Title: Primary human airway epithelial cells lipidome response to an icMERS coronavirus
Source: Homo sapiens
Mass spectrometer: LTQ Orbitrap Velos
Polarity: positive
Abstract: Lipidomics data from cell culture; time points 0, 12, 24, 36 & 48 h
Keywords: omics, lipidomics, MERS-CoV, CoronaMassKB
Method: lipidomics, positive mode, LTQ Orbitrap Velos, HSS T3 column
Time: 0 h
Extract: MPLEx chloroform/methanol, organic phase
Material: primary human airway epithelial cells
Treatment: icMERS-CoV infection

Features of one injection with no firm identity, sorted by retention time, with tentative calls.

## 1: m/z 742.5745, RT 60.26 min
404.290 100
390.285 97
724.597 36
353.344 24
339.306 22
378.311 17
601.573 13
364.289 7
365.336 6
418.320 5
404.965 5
Composition C42H81NO7P+; not identified further. A better scan would help confirm this.

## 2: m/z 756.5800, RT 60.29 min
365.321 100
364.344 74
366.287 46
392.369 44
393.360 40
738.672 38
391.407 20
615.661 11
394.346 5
Best ion formula, uncertain: C43H81NO7P+. What was isolated is the M+2 isotope of that ion.

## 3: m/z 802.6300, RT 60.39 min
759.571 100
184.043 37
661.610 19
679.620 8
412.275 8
Best ion formula, uncertain: C45H89NO8P+.

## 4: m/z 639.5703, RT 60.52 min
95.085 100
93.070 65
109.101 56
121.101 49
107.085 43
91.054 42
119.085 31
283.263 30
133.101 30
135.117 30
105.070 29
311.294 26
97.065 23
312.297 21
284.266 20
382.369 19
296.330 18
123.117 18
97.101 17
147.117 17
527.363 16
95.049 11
Best ion formula, uncertain: C43H75O3+.
Fragment ions: m/z 311.294 C20H39O2+; m/z 283.263 C18H35O2+; m/z 147.117 C11H15+; m/z 135.117 C10H15+; m/z 133.101 C10H13+; m/z 123.117 C9H15+; m/z 121.101 C9H13+; m/z 119.085 C9H11+; m/z 109.101 C8H13+; m/z 107.085 C8H11+; m/z 105.070 C8H9+; m/z 97.101 C7H13+; m/z 97.065 C6H9O+; m/z 95.085 C7H11+; m/z 95.049 C6H7O+; m/z 93.070 C7H9+; m/z 91.054 C7H7+

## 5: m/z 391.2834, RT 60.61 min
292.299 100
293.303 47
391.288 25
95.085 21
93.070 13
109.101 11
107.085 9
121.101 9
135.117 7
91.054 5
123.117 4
Best ion formula, uncertain: C24H39O4+. Some main peaks are unassigned, so the spectrum may be mixed.

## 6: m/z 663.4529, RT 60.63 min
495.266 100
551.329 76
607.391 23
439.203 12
[M+H]+ of C42H63O4P, probably Tris(2,4-di-tert-butylphenyl)phosphate, CC(C)(C)c1ccc(OP(=O)(Oc2ccc(C(C)(C)C)cc2C(C)(C)C)Oc2ccc(C(C)(C)C)cc2C(C)(C)C)c(C(C)(C)C)c1. Likely class: Organic phosphoric acids and derivatives. Estimated probability 0.80.
Fragment ions: m/z 607.391 C38H56O4P+ loss of C4H8; m/z 551.329 C34H48O4P+; m/z 495.266 C30H40O4P+; m/z 439.203 C26H32O4P+
Structure candidates for C42H63O4P [M+H]+, most likely first: Tris(2,4-di-tert-butylphenyl)phosphate, CC(C)(C)c1ccc(OP(=O)(Oc2ccc(C(C)(C)C)cc2C(C)(C)C)Oc2ccc(C(C)(C)C)cc2C(C)(C)C)c(C(C)(C)C)c1, p=80%; tris(3,5-ditert-butylphenyl) phosphate, CC(C)(C)c1cc(OP(=O)(Oc2cc(C(C)(C)C)cc(C(C)(C)C)c2)Oc2cc(C(C)(C)C)cc(C(C)(C)C)c2)cc(C(C)(C)C)c1, p=4%; not listed, p=16%

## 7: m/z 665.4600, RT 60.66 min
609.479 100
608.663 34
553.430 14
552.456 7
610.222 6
Best ion formula, uncertain: C42H64O4P+. What was isolated is the M+2 isotope of that ion.

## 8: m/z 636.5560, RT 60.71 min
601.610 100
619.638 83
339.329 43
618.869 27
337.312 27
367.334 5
Likely inorganic or metal-containing ion. Estimated probability 0.80.

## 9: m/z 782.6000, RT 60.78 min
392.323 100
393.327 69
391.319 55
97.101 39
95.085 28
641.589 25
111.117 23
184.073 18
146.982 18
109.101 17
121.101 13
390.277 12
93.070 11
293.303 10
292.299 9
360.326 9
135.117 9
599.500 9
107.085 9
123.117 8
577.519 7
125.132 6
Small ions: 135.117 C10H15+, 125.132 C9H17+, 123.117 C9H15+, 121.101 C9H13+, 111.117 C8H15+, 109.101 C8H13+, 107.085 C8H11+, 97.101 C7H13+, 95.085 C7H11+, 93.070 C7H9+.

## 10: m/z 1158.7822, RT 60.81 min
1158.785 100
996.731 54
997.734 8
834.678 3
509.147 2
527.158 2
[M+Na]+ of C60H113NO18; a weak lead is CCCCCCCCCCCCCC=CC(O)C(COC1OC(CO)C(O)C(OC2OC(CO)C(O)C(O)C2O)C1OC1OC(CO)C(O)C(O)C1O)NC(=O)CCCCCCCCCCCCCCCCCCCCCCC or something close to it. Likely class: Sphingolipids. Estimated probability 0.52.
Fragment ions: m/z 1158.785 C60H113NNaO18+ (precursor); m/z 996.731 C54H103NNaO13+; m/z 834.678 C48H93NNaO8+; m/z 509.147 C18H30NaO15+
Structure candidates for C60H113NO18 [M+Na]+, most likely first: CCCCCCCCCCCCCC=CC(O)C(COC1OC(CO)C(O)C(OC2OC(CO)C(O)C(O)C2O)C1OC1OC(CO)C(O)C(O)C1O)NC(=O)CCCCCCCCCCCCCCCCCCCCCCC, p=17%; CCCCCCCCCCCCCC=CC(O)C(COC1OC(COC2OC(CO)C(OC3OC(CO)C(O)C(O)C3O)C(O)C2O)C(O)C(O)C1O)NC(=O)CCCCCCCCCCCCCCCCCCCCCCC, p=9%; CCCCCCCCCCCCCC=CC(O)C(COC1OC(CO)C(OC2OC(CO)C(OC3OC(CO)C(O)C(O)C3O)C(O)C2O)C(O)C1O)NC(=O)CCCCCCCCCCCCCCCCCCCCCCC, p=7%; iGb3Cer d18:1/24:0, CCCCCCCCCCCCCC=CC(O)C(COC1OC(CO)C(OC2OC(CO)C(O)C(OC3OC(CO)C(O)C(O)C3O)C2O)C(O)C1O)NC(=O)CCCCCCCCCCCCCCCCCCCCCCC, p=5%; not listed, p=62%

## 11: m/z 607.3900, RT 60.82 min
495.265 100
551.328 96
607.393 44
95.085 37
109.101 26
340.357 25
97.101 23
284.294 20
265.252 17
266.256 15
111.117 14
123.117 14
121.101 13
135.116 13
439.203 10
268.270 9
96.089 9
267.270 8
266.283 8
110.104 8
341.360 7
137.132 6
Ion C38H56O4P+, likely [M+H]+ of C38H55O4P; structure open. Estimated probability 0.79.
Fragment ions: m/z 607.393 C38H56O4P+ (precursor); m/z 551.328 C34H48O4P+ loss of C4H8; m/z 495.265 C30H40O4P+; m/z 439.203 C26H32O4P+; m/z 265.252 C18H33O+; m/z 137.132 C10H17+; m/z 135.116 C10H15+; m/z 123.117 C9H15+; m/z 121.101 C9H13+; m/z 111.117 C8H15+; m/z 109.101 C8H13+; m/z 97.101 C7H13+; m/z 95.085 C7H11+
Structure candidates for C38H55O4P [M+H]+, most likely first: CC(C)(C)c1ccc(OP(=O)(Oc2ccc(C(C)(C)C)cc2C(C)(C)C)Oc2ccc(C(C)(C)C)cc2C(C)(C)C)cc1 (in silico), p=15%; (2-tert-butylphenyl) bis(2,4-ditert-butylphenyl) phosphate, CC(C)(C)c1ccc(OP(=O)(Oc2ccccc2C(C)(C)C)Oc2ccc(C(C)(C)C)cc2C(C)(C)C)c(C(C)(C)C)c1, p=6%; not listed, p=79%

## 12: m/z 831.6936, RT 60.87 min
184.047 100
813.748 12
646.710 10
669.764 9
Best ion formula, uncertain: C47H96N2O7P+. A better scan would help confirm this.

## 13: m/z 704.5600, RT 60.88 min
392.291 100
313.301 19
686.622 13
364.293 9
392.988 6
Probably PE O-34:1, C39H78NO7P, as [M+H]+. Estimated probability 0.82.
Fragment ions: m/z 392.291 C20H43NO4P+

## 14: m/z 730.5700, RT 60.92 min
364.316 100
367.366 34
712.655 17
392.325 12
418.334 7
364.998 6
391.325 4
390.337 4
Composition C41H81NO7P+; not identified further. A better scan would help confirm this.

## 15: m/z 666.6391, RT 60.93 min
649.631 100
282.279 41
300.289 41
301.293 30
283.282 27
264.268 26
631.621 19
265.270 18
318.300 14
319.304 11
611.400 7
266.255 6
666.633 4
Composition C42H84NO4+; not identified further.
